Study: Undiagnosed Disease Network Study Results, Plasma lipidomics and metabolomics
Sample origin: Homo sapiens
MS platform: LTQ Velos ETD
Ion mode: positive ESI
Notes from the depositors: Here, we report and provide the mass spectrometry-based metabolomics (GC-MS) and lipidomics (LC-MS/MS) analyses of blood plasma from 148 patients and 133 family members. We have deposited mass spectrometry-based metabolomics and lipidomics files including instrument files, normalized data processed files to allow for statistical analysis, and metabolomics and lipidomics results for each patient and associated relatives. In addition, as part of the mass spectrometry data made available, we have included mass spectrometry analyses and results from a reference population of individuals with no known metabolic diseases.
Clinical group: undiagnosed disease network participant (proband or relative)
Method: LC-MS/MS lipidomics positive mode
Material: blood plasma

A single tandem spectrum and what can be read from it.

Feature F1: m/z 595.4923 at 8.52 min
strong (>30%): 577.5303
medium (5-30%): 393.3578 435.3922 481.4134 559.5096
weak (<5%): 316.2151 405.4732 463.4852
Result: Ion formula probably C36H67O6+. This scan alone may not settle the call. Much of the strong signal is not assigned to this ion.
